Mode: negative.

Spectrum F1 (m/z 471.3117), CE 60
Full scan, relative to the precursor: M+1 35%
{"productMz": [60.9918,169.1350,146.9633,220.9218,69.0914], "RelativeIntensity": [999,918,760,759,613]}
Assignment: Best ion formula, uncertain: C29H43O5-. A better scan would help confirm this. Some main peaks are unassigned, so the spectrum may be mixed. Observed at 6.3 min.

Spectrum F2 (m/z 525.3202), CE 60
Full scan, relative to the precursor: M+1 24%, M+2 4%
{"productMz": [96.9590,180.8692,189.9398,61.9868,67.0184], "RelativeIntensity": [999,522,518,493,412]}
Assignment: Best ion formula, uncertain: C30H46NaO6-. Another ion of the same compound would help confirm this. Some main peaks are unassigned, so the spectrum may be mixed. Observed at 6.3 min.

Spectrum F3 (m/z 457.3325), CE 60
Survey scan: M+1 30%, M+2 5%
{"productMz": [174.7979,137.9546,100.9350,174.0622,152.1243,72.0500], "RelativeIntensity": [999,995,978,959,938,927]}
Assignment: Best ion formula, uncertain: C29H45O4-. Some main peaks are unassigned, so the spectrum may be mixed. Observed at 6.4 min.

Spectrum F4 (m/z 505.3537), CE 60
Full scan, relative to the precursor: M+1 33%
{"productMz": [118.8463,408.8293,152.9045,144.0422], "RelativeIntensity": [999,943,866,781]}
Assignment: Best ion formula, uncertain: C30H49O6-. Some main peaks are unassigned, so the spectrum may be mixed. Observed at 6.4 min.

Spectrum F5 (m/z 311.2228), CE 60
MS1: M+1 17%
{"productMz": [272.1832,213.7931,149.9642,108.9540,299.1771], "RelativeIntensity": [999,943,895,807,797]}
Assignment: Best ion formula, uncertain: C18H31O4-. Some main peaks are unassigned, so the spectrum may be mixed. Observed at 6.4 min.

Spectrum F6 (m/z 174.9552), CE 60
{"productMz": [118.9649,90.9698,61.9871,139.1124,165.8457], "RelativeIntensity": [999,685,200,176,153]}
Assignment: Reads as inorganic or metal-containing ion. (p = 0.80). Observed at 6.4 min.

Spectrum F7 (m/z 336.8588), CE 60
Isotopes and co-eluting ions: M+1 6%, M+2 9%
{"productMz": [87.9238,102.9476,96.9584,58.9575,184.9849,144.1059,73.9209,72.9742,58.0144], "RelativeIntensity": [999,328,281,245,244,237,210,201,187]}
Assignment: Reads as inorganic or metal-containing ion. (p = 0.80). Observed at 6.4 min.

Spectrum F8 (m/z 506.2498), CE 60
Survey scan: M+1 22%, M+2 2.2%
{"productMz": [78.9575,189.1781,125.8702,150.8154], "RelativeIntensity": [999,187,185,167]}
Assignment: Best ion formula, uncertain: C21H42NNaO9P-. Another ion of the same compound would help confirm this. Some main peaks are unassigned, so the spectrum may be mixed. Observed at 6.5 min.

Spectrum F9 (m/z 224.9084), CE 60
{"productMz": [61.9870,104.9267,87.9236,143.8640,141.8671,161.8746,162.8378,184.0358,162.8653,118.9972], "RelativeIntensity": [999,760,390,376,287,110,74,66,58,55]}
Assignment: Reads as inorganic or metal-containing ion. (p = 0.80). Observed at 6.5 min.

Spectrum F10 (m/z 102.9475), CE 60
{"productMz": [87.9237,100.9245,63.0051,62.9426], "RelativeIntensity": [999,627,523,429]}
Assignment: Reads as inorganic or metal-containing ion. (p = 0.65). Observed at 6.5 min.

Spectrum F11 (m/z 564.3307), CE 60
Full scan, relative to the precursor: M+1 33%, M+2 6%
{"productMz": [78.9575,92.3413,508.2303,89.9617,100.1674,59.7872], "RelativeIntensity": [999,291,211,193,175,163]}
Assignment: Best ion formula, uncertain: C27H51NO9P-. Some main peaks are unassigned, so the spectrum may be mixed. Observed at 6.5 min.

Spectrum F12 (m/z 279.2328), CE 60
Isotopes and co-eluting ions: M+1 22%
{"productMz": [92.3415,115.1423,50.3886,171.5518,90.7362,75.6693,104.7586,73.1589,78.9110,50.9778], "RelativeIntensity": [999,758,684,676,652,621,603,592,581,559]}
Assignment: Best ion formula, uncertain: C18H31O2-. Some main peaks are unassigned, so the spectrum may be mixed. Observed at 6.5 min.

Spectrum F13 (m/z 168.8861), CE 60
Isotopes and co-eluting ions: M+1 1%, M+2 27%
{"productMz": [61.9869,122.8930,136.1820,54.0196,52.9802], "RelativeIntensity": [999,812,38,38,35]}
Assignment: Reads as inorganic or metal-containing ion. (p = 0.65). Observed at 6.6 min.

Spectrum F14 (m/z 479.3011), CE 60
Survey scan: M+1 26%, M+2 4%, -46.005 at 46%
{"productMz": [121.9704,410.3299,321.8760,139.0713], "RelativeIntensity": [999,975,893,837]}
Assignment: Best ion formula, uncertain: C27H43O7-. A better scan would help confirm this. Some main peaks are unassigned, so the spectrum may be mixed. Observed at 6.6 min.

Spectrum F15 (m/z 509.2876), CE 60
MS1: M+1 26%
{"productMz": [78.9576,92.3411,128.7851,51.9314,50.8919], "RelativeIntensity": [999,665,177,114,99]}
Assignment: Best ion formula, uncertain: C24H46O9P-. Another ion of the same compound would help confirm this. Observed at 6.6 min.

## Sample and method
Organism or sample type: Rattus norvegicus
MS platform: Thermo Q Exactive Orbitrap
Preparation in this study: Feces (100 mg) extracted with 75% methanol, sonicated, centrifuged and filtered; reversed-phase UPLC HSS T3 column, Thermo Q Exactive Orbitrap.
Material: feces
Time: 2 weeks
Treatment: normal saline (CCl4 model control)
Health: CCl4-induced liver fibrosis
Sample: concentration: 0.90%
Study: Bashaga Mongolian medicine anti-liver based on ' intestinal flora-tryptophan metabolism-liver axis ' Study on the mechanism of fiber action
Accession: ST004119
